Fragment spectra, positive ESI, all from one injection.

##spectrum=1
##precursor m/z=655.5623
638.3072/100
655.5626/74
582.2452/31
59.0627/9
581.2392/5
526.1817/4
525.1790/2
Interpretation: Tentative composition C38H75N2O6+. Another ion of the same compound would help confirm this. Much of the strong signal is not assigned to this ion. Elutes at 2.9 min.

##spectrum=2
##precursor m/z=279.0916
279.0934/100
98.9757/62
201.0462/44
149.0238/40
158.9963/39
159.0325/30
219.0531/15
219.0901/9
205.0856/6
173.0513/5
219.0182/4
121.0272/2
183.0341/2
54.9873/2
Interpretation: Likely metal adduct ion. Confidence 0.56. Elutes at 2.8 min.

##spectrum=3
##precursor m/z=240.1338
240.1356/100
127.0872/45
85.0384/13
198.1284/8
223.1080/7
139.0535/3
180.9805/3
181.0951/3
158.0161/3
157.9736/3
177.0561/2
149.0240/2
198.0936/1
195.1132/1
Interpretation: Formula candidates: C11H18N3O3+ (score 0.35, explains 35%). Mass differences fit NH3 to 223.1080. Elutes at 3.0 min.

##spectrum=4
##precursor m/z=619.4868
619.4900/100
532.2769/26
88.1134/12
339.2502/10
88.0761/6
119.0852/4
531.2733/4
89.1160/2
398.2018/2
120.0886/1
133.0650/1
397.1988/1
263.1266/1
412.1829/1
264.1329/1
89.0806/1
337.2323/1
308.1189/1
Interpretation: Tentative composition C36H68NaO6+. Another ion of the same compound would help confirm this. Elutes at 2.8 min.

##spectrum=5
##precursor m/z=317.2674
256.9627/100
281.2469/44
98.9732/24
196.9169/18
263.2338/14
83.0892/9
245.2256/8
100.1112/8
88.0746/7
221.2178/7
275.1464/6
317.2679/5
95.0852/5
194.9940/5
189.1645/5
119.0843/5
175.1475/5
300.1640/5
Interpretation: Tentative composition C18H37O4+. Elutes at 2.8 min.

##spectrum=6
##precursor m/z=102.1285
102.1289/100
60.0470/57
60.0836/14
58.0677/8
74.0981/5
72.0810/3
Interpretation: Tentative composition C6H16N+. Elutes at 2.9 min.

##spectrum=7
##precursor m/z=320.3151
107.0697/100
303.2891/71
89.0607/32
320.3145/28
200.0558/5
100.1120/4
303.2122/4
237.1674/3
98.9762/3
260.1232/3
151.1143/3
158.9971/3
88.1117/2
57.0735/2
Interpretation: [M+NH4]+ of C18H38O3; a weak lead is 2-(2-tetradecoxyethoxy)ethanol, CCCCCCCCCCCCCCOCCOCCO or something close to it. Confidence 0.61. Elutes at 2.7 min.
Annotated peaks: 107.0697 = C4H11O3+ | 303.2891 = C18H39O3+ (NH3 lost) | 320.3145 = C18H42NO3+ (precursor)
Structure candidates for C18H38O3 [M+NH4]+, most likely first: 2-(2-tetradecoxyethoxy)ethanol, CCCCCCCCCCCCCCOCCOCCO, p=61% | not listed, p=39%

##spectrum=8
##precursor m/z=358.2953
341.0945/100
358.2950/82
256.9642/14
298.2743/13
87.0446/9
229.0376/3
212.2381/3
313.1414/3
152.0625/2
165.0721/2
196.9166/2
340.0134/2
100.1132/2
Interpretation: Tentative composition C20H40NO4+. Much of the strong signal is not assigned to this ion. Elutes at 2.8 min.

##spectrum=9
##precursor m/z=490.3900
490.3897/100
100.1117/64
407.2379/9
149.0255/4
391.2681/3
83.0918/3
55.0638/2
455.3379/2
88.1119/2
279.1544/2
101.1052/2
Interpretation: Ion C30H52NO4+, likely [M+H]+ of C30H51NO4; structure open. Confidence 0.84. Elutes at 2.9 min.
Annotated peaks: 100.1117 = C6H14N+ | 490.3897 = C30H52NO4+ (precursor)

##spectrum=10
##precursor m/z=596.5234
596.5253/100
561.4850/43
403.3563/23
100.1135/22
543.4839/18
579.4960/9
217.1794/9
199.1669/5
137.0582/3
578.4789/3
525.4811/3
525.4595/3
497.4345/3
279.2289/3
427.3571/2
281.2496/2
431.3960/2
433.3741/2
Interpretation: Mass differences fit NH3 to 579.4960, H2O + NH3 to 561.4850. Elutes at 2.7 min.

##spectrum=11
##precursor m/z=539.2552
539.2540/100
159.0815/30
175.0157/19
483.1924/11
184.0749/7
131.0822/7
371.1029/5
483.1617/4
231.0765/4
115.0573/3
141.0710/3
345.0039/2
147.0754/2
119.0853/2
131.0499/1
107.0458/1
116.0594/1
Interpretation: Mass differences fit C4H8 to 483.1924. Small ions: 147.0754 C5H11N2O3+, 141.0710 C11H9+, 119.0853 C9H11+. Elutes at 2.9 min.

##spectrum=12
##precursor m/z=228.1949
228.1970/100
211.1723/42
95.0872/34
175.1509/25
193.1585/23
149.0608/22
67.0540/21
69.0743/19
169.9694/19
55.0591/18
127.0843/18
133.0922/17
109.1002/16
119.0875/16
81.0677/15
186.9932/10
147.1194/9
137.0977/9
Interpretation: The ion is C13H26NO2+. This scan alone may not settle the call. Elutes at 3.0 min.

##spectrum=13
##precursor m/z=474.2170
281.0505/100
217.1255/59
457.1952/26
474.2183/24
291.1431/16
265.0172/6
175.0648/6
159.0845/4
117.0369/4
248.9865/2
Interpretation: Likely siloxane background ion. Confidence 0.95. Elutes at 2.7 min.

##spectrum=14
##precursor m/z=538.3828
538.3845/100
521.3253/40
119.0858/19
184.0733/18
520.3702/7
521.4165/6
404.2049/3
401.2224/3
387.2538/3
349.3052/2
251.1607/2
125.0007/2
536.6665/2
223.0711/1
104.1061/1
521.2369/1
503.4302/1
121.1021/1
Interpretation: The ion is C27H57NO7P+. Elutes at 2.7 min.

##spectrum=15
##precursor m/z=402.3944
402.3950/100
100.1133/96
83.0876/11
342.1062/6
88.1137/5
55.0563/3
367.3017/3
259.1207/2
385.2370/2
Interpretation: Tentative composition C24H52NO3+. This scan alone may not settle the call. Confidence 0.73. Elutes at 2.7 min.
Annotated peaks: 100.1133 = C6H14N+ | 402.3950 = C24H52NO3+ (precursor)

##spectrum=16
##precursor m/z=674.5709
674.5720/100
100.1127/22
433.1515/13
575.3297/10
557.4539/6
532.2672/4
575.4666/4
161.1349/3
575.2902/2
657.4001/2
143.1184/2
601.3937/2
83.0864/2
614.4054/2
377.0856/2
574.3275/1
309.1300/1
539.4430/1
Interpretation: Tentative composition C42H76NO5+. This scan alone may not settle the call. Confidence 0.69. Elutes at 3.0 min.
Annotated peaks: 83.0864 = C6H11+ | 100.1127 = C6H14N+ | 557.4539 = C36H61O4+ | 575.4666 = C36H63O5+ (C6H13N lost) | 674.5720 = C42H76NO5+ (precursor)

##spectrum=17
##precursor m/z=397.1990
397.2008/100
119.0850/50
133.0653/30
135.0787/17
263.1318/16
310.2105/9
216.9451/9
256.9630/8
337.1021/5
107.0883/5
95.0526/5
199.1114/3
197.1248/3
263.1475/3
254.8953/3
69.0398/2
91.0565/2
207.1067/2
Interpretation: Tentative composition C24H29O5+. This scan alone may not settle the call. Confidence 0.88. Elutes at 2.8 min.
Annotated peaks: 119.0850 = C9H11+ | 133.0653 = C9H9O+ | 199.1114 = C14H15O+ | 397.2008 = C24H29O5+ (precursor)

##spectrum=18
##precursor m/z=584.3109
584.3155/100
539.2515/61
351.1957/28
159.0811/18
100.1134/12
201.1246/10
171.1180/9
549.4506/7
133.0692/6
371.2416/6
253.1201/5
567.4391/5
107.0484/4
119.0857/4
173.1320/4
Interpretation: Mass differences fit C2H7N to 539.2515. Small ions: 171.1180 C13H15+, 119.0857 C9H11+, 100.1134 C6H14N+. Elutes at 2.9 min.

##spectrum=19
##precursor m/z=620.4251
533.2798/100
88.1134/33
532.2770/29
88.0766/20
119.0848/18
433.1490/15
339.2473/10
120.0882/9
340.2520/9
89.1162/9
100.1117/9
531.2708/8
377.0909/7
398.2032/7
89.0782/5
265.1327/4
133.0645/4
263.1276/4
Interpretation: Small ions: 100.1117 C6H14N+, 88.1134 C5H14N+, 88.0766 C4H10NO+. Elutes at 2.7 min.

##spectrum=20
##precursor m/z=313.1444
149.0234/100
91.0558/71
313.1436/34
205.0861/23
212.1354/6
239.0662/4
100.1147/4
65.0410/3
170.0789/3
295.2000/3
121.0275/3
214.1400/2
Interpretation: [M+H]+ of C19H20O4; probably Benzyl butyl phthalate, CCCCOC(=O)c1ccccc1C(=O)OCc1ccccc1 or a near isomer. Class: Benzene and substituted derivatives. This scan alone may not settle the call. Confidence 0.75. Elutes at 2.8 min.
Annotated peaks: 149.0234 = C8H5O3+ | 205.0861 = C12H13O3+ | 313.1436 = C19H21O4+ (precursor)
Structure candidates for C19H20O4 [M+H]+, most likely first: Benzyl butyl phthalate, CCCCOC(=O)c1ccccc1C(=O)OCc1ccccc1, p=75% | not listed, p=25%

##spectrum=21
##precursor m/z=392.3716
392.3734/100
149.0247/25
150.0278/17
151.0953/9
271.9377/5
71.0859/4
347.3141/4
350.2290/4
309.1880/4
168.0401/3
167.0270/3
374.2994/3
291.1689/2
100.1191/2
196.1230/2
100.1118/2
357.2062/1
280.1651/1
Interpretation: Mass differences fit C2H7N to 347.3141. Small ions: 100.1118 C6H14N+, 71.0859 C5H11+. Elutes at 2.7 min.

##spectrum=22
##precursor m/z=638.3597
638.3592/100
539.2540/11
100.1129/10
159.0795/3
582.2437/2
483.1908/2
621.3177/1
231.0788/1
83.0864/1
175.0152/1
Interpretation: Small ions: 100.1129 C6H14N+, 83.0864 C6H11+. Elutes at 2.9 min.

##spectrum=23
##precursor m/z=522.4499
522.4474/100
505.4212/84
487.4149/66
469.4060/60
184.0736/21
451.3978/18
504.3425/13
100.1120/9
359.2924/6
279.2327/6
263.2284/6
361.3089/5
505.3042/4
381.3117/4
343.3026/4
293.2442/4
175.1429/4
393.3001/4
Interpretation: Mass differences fit H2O + NH3 to 487.4149. Small ions: 100.1120 C6H14N+. Elutes at 2.9 min.

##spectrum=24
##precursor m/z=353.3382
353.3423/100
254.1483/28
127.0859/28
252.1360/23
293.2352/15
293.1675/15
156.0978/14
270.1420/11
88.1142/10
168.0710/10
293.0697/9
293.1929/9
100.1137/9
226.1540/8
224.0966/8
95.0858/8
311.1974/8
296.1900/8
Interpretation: Small ions: 95.0858 C7H11+. Elutes at 2.7 min.

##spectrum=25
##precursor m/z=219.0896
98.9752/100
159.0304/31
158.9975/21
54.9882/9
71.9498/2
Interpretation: Likely metal adduct ion. Confidence 0.71. Elutes at 2.9 min.

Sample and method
Organism: Homo sapiens
Study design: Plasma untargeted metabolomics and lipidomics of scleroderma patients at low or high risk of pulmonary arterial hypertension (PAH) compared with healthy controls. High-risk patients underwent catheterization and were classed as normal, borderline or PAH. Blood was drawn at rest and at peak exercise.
Run details: material: plasma; treatment: peak exercise; clinical group: scleroderma, low risk of PAH; method: reversed-phase LC-MS, positive mode, QTOF
Study: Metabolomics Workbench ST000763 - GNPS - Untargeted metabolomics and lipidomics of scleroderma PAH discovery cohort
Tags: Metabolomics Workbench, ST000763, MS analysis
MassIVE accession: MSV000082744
